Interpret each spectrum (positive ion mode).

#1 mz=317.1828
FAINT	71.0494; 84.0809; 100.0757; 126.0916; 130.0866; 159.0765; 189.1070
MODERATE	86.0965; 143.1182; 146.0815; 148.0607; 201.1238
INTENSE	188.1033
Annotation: Likely formula C13H24N4O5 ([M+H]+, ion C13H25N4O5+). This scan alone may not settle the call. Retention time: 34 s.
Annotated peaks: 71.0494 = C4H7O+ | 84.0809 = C5H10N+ | 86.0965 = C5H12N+ | 100.0757 = C5H10NO+ | 126.0916 = C7H12NO+ | 130.0866 = C6H12NO2+ | 143.1182 = C7H15N2O+ | 146.0815 = C6H12NO3+ | 148.0607 = C5H10NO4+ | 159.0765 = C6H11N2O3+ | 188.1033 = C7H14N3O3+ | 201.1238 = C9H17N2O3+

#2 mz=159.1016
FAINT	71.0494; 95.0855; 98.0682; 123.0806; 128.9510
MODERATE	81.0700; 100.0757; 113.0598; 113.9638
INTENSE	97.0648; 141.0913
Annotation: Likely formula C8H14O3 ([M+H]+, ion C8H15O3+). Retention time: 39 s.
Annotated peaks: 71.0494 = C4H7O+ | 81.0700 = C6H9+ | 95.0855 = C7H11+ | 97.0648 = C6H9O+ | 113.0598 = C6H9O2+ | 123.0806 = C8H11O+ | 141.0913 = C8H13O2+

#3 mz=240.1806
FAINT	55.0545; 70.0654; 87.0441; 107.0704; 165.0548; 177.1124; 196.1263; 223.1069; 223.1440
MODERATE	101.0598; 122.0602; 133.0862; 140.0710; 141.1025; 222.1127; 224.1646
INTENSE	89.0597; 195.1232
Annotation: Tentative composition C10H26NO5+. Retention time: 32 s.
Candidates for C10H22O5 [M+NH4]+, with the chance of each: 3,6,9,12-Tetraoxatetradecan-1-ol, CCOCCOCCOCCOCCO 0.11 | none of these 0.89
Annotated peaks: 55.0545 = C4H7+ | 87.0441 = C4H7O2+ | 89.0597 = C4H9O2+ | 101.0598 = C5H9O2+ | 107.0704 = C4H11O3+ | 177.1124 = C8H17O4+ | 195.1232 = C8H19O5+

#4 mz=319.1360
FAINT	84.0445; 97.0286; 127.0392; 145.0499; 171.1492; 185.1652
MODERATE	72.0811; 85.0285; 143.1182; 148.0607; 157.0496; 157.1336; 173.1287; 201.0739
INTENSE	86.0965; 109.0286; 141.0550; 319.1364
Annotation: Fragments with one fitting formula: 173.1287 C8H17N2O2+, 171.1492 C9H19N2O+, 157.1336 C8H17N2O+, 148.0607 C5H10NO4+, 143.1182 C7H15N2O+, 141.0550 C7H9O3+, 127.0392 C6H7O3+, 109.0286 C6H5O2+, 97.0286 C5H5O2+, 86.0965 C5H12N+, 85.0285 C4H5O2+, 84.0445 C4H6NO+, 72.0811 C4H10N+. Commonly read as 86.0965 (leucine or isoleucine immonium), though other structures fit. No formula scored well. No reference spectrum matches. Retention time: 29 s.

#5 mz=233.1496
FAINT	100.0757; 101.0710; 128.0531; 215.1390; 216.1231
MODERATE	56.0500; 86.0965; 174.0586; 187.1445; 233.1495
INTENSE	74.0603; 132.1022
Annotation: Likely formula C10H20N2O4 ([M+H]+, ion C10H21N2O4+). Likely class: Carboxylic acids and derivatives. Retention time: 32 s.
Candidates for C10H20N2O4 [M+H]+, with the chance of each: Threonylleucine, CC(C)CC(NC(=O)C(N)C(C)O)C(=O)O 0.30 | Thr-Ile, CCC(C)C(NC(=O)C(N)C(C)O)C(=O)O 0.10 | none of these 0.60
Annotated peaks: 56.0500 = C3H6N+ | 74.0603 = C3H8NO+ | 86.0965 = C5H12N+ | 100.0757 = C5H10NO+ | 101.0710 = C4H9N2O+ | 132.1022 = C6H14NO2+ | 187.1445 = C9H19N2O2+ | 215.1390 = C10H19N2O3+ | 216.1231 = C10H18NO4+ | 233.1495 = C10H21N2O4+ precursor

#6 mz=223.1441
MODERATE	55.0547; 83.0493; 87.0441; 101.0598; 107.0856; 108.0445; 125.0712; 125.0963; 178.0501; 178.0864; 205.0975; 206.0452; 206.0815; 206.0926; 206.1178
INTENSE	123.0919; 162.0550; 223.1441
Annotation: Tentative composition C12H19N2O2+. Retention time: 28 s.
Annotated peaks: 55.0547 = C4H7+ | 83.0493 = C5H7O+ | 87.0441 = C4H7O2+ | 101.0598 = C5H9O2+ | 107.0856 = C8H11+ | 108.0445 = C6H6NO+ | 123.0919 = C7H11N2+ | 125.0712 = C6H9N2O+ | 125.0963 = C8H13O+ | 178.0864 = C10H12NO2+ | 206.1178 = C12H16NO2+ | 223.1441 = C12H19N2O2+ precursor

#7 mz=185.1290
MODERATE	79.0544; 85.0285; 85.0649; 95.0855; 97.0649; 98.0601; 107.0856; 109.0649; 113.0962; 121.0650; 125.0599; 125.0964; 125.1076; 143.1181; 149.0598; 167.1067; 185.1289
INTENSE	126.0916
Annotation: Likely formula C9H16N2O2 ([M+H]+, ion C9H17N2O2+). Retention time: 40 s.
Candidates for C9H16N2O2 [M+H]+, with the chance of each: N-[3-(2-oxopyrrolidin-1-yl)propyl]acetamide, CC(=O)NCCCN1CCCC1=O 0.27 | N-(4-acetamidobutyl)prop-2-enamide, C=CC(=O)NCCCCNC(C)=O (in silico) 0.04 | none of these 0.69
Annotated peaks: 79.0544 = C6H7+ | 85.0285 = C4H5O2+ | 85.0649 = C5H9O+ | 95.0855 = C7H11+ | 97.0649 = C6H9O+ | 98.0601 = C5H8NO+ | 107.0856 = C8H11+ | 109.0649 = C7H9O+ | 113.0962 = C7H13O+ | 121.0650 = C8H9O+ | 125.0599 = C7H9O2+ | 125.0964 = C8H13O+ | 125.1076 = C7H13N2+ | 126.0916 = C7H12NO+ | 143.1181 = C7H15N2O+ | 185.1289 = C9H17N2O2+ precursor

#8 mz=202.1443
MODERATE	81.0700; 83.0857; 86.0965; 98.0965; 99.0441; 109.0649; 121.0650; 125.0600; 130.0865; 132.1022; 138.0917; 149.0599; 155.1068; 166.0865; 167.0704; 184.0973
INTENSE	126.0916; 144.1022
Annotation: Likely formula C10H19NO3 ([M+H]+, ion C10H20NO3+). Retention time: 40 s.
Annotated peaks: 81.0700 = C6H9+ | 83.0857 = C6H11+ | 86.0965 = C5H12N+ | 98.0965 = C6H12N+ | 99.0441 = C5H7O2+ | 109.0649 = C7H9O+ | 121.0650 = C8H9O+ | 125.0600 = C7H9O2+ | 126.0916 = C7H12NO+ | 130.0865 = C6H12NO2+ | 132.1022 = C6H14NO2+ | 138.0917 = C8H12NO+ | 144.1022 = C7H14NO2+ | 155.1068 = C9H15O2+

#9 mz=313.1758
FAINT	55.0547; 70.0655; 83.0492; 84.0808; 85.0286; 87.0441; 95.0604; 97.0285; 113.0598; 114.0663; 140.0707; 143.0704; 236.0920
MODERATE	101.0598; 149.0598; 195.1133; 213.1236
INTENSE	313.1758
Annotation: Likely formula C15H24N2O5 ([M+H]+, ion C15H25N2O5+). This scan alone may not settle the call. Retention time: 37 s.
Annotated peaks: 55.0547 = C4H7+ | 70.0655 = C4H8N+ | 83.0492 = C5H7O+ | 84.0808 = C5H10N+ | 85.0286 = C4H5O2+ | 87.0441 = C4H7O2+ | 95.0604 = C5H7N2+ | 97.0285 = C5H5O2+ | 101.0598 = C5H9O2+ | 113.0598 = C6H9O2+ | 140.0707 = C7H10NO2+ | 143.0704 = C7H11O3+ | 149.0598 = C9H9O2+ | 195.1133 = C10H15N2O2+ | 213.1236 = C10H17N2O3+ | 236.0920 = C12H14NO4+ | 313.1758 = C15H25N2O5+ precursor

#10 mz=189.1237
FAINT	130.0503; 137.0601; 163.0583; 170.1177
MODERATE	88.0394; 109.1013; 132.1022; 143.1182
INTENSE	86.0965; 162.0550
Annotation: Likely formula C8H16N2O3 ([M+H]+, ion C8H17N2O3+). Some main peaks are unassigned, so the spectrum may be mixed. Retention time: 43 s.

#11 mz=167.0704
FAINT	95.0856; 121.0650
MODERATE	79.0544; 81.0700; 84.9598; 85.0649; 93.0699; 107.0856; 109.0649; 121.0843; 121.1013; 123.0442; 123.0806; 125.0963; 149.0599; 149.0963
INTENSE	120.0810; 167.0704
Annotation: Mass differences fit H2O to 149.0599, CO2 to 123.0806, C2H2O3 to 93.0699, C3H2O3 to 81.0700. Fragments with one fitting formula: 123.0806 C8H11O+, 123.0442 C7H7O2+, 121.0650 C8H9O+, 109.0649 C7H9O+, 107.0856 C8H11+, 95.0856 C7H11+, 93.0699 C7H9+, 85.0649 C5H9O+, 81.0700 C6H9+, 79.0544 C6H7+. No formula scored well. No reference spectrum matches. Retention time: 41 s.

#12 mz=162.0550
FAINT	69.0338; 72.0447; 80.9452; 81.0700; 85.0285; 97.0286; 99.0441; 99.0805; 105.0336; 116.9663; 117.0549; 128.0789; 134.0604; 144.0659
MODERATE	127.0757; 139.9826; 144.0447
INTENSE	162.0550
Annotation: Likely formula C9H7NO2 ([M+H]+, ion C9H8NO2+). Retention time: 42 s.

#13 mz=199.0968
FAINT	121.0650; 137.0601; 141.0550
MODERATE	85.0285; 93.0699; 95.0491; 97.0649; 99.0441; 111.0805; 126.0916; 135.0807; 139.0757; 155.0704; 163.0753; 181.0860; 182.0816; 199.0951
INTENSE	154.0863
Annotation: Ion formula C10H15O4+; adduct and structure open. Retention time: 38 s.
Annotated peaks: 85.0285 = C4H5O2+ | 93.0699 = C7H9+ | 95.0491 = C6H7O+ | 97.0649 = C6H9O+ | 99.0441 = C5H7O2+ | 111.0805 = C7H11O+ | 121.0650 = C8H9O+ | 135.0807 = C9H11O+ | 137.0601 = C8H9O2+ | 139.0757 = C8H11O2+ | 141.0550 = C7H9O3+ | 155.0704 = C8H11O3+ | 163.0753 = C10H11O2+ | 181.0860 = C10H13O3+ | 199.0951 = C10H15O4+ precursor

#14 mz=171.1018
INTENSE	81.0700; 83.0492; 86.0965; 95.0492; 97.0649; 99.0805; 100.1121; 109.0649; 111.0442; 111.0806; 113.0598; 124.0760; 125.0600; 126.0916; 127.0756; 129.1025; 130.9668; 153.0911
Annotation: Mass differences fit H2O to 153.0911, C2H6O to 125.0600, C2H4O2 to 111.0806. Fragments with one fitting formula: 129.1025 C6H13N2O+, 127.0756 C7H11O2+, 126.0916 C7H12NO+, 125.0600 C7H9O2+, 124.0760 C7H10NO+, 113.0598 C6H9O2+, 111.0806 C7H11O+, 111.0442 C6H7O2+, 109.0649 C7H9O+, 99.0805 C6H11O+, 97.0649 C6H9O+, 95.0492 C6H7O+, 83.0492 C5H7O+, 81.0700 C6H9+. No formula scored well. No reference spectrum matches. Retention time: 38 s.

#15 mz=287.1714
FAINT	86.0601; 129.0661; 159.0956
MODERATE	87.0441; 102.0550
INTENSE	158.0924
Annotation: Tentative composition C12H23N4O4+. Another ion of the same compound would help confirm this. Retention time: 38 s.
Annotated peaks: 86.0601 = C4H8NO+ | 87.0441 = C4H7O2+ | 102.0550 = C4H8NO2+ | 129.0661 = C5H9N2O2+ | 158.0924 = C6H12N3O2+

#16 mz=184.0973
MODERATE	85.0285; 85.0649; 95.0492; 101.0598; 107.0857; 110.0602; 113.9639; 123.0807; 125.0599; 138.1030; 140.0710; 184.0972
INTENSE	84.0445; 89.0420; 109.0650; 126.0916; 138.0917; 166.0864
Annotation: Likely formula C9H13NO3 ([M+H]+, ion C9H14NO3+). Retention time: 37 s.
Annotated peaks: 84.0445 = C4H6NO+ | 85.0285 = C4H5O2+ | 85.0649 = C5H9O+ | 95.0492 = C6H7O+ | 101.0598 = C5H9O2+ | 107.0857 = C8H11+ | 109.0650 = C7H9O+ | 110.0602 = C6H8NO+ | 123.0807 = C8H11O+ | 125.0599 = C7H9O2+ | 126.0916 = C7H12NO+ | 138.0917 = C8H12NO+ | 140.0710 = C7H10NO2+ | 166.0864 = C9H12NO2+ | 184.0972 = C9H14NO3+ precursor

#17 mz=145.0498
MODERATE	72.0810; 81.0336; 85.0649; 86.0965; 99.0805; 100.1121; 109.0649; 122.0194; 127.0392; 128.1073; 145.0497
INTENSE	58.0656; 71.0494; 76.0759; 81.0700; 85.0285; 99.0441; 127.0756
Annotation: Mass differences fit H2O to 127.0392, CH2O2 to 99.0441, C2H4O2 to 85.0285, C2H2O3 to 71.0494. Fragments with one fitting formula: 127.0392 C6H7O3+, 99.0441 C5H7O2+, 85.0649 C5H9O+, 85.0285 C4H5O2+, 81.0336 C5H5O+, 71.0494 C4H7O+. No formula scored well. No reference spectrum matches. Retention time: 41 s.

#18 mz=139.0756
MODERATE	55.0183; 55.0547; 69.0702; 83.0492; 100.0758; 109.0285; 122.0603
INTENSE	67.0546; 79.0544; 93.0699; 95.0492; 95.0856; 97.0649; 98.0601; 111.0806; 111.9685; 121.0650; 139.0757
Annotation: Mass differences fit C2H2O to 97.0649, CO2 to 95.0856, CH2O2 to 93.0699, C2H4O2 to 79.0544. Fragments with one fitting formula: 121.0650 C8H9O+, 111.0806 C7H11O+, 109.0285 C6H5O2+, 98.0601 C5H8NO+, 97.0649 C6H9O+, 95.0856 C7H11+, 95.0492 C6H7O+, 93.0699 C7H9+, 83.0492 C5H7O+, 79.0544 C6H7+, 69.0702 C5H9+, 67.0546 C5H7+, 55.0547 C4H7+, 55.0183 C3H3O+. No formula scored well. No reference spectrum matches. Retention time: 32 s.

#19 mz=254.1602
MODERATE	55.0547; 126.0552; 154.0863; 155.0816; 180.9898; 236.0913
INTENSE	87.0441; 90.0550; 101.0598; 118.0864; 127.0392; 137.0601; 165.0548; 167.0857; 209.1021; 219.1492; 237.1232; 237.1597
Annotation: Tentative composition C10H24NO6+. This scan alone may not settle the call. Retention time: 35 s.

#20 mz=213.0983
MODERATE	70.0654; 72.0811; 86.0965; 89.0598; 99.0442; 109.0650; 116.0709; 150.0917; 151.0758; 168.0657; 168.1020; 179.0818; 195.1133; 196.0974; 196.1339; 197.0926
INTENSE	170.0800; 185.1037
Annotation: Likely formula C8H12N4O3 ([M+H]+, ion C8H13N4O3+). This scan alone may not settle the call. Retention time: 42 s.
Candidates for C8H12N4O3 [M+H]+, with the chance of each: CN(C=O)c1c(N)n(C)c(=O)n(C)c1=O 0.39 | none of these 0.61
Annotated peaks: 70.0654 = C4H8N+ | 72.0811 = C4H10N+ | 86.0965 = C5H12N+ | 89.0598 = C4H9O2+ | 99.0442 = C5H7O2+ | 116.0709 = C5H10NO2+ | 170.0800 = C6H10N4O2+• | 185.1037 = C7H13N4O2+

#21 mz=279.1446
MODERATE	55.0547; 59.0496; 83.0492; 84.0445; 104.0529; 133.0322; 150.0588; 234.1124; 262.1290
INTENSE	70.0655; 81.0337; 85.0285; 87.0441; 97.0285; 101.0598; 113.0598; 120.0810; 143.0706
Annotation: Fragments with one fitting formula: 143.0706 C7H11O3+, 120.0810 C8H10N+, 113.0598 C6H9O2+, 101.0598 C5H9O2+, 87.0441 C4H7O2+, 85.0285 C4H5O2+, 84.0445 C4H6NO+, 83.0492 C5H7O+, 70.0655 C4H8N+, 59.0496 C3H7O+, 55.0547 C4H7+. Commonly read as 120.0810 (phenylalanine immonium), 84.0445 (glutamate or glutamine fragment), 70.0655 (proline immonium), though other structures fit. No formula scored well. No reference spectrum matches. Retention time: 30 s.

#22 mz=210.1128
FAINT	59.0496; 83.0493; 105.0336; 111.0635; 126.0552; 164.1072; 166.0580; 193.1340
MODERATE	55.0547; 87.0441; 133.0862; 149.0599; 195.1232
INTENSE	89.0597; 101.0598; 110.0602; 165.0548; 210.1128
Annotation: Tentative composition C11H16NO3+. This scan alone may not settle the call. Retention time: 31 s.
Annotated peaks: 55.0547 = C4H7+ | 59.0496 = C3H7O+ | 83.0493 = C5H7O+ | 87.0441 = C4H7O2+ | 101.0598 = C5H9O2+ | 105.0336 = C7H5O+ | 110.0602 = C6H8NO+ | 126.0552 = C6H8NO2+ | 149.0599 = C9H9O2+ | 164.1072 = C10H14NO+ | 165.0548 = C9H9O3+ | 210.1128 = C11H16NO3+ precursor

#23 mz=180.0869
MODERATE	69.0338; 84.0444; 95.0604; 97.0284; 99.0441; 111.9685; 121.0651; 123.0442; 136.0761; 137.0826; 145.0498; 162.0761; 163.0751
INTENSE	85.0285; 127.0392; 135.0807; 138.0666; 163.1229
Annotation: Tentative composition C6H14NO5+. Retention time: 37 s.

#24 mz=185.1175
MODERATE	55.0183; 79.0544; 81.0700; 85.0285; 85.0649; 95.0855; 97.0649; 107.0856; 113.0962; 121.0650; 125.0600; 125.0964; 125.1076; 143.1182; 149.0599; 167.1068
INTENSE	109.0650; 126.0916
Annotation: Likely formula C10H16O3 ([M+H]+, ion C10H17O3+). Retention time: 42 s.
Annotated peaks: 55.0183 = C3H3O+ | 79.0544 = C6H7+ | 81.0700 = C6H9+ | 85.0285 = C4H5O2+ | 85.0649 = C5H9O+ | 95.0855 = C7H11+ | 97.0649 = C6H9O+ | 107.0856 = C8H11+ | 109.0650 = C7H9O+ | 113.0962 = C7H13O+ | 121.0650 = C8H9O+ | 125.0600 = C7H9O2+ | 125.0964 = C8H13O+ | 167.1068 = C10H15O2+

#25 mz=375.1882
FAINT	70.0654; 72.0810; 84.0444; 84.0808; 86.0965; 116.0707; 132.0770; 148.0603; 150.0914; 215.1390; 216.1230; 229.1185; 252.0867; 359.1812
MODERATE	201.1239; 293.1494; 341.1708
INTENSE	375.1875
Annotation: Likely formula C15H26N4O7 ([M+H]+, ion C15H27N4O7+). This scan alone may not settle the call. Retention time: 37 s.
Annotated peaks: 70.0654 = C4H8N+ | 72.0810 = C4H10N+ | 84.0444 = C4H6NO+ | 84.0808 = C5H10N+ | 86.0965 = C5H12N+ | 116.0707 = C5H10NO2+ | 132.0770 = C4H10N3O2+ | 148.0603 = C5H10NO4+ | 150.0914 = C9H12NO+ | 201.1239 = C9H17N2O3+ | 215.1390 = C10H19N2O3+ | 216.1230 = C10H18NO4+ | 229.1185 = C10H17N2O4+ | 252.0867 = C12H14NO5+ | 375.1875 = C15H27N4O7+ precursor

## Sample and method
Organism: Homo sapiens
MS platform: Q Exactive
Study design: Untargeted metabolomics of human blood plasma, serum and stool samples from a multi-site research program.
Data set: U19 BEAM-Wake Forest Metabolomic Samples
Keywords: Serum, Plasma, Fecal
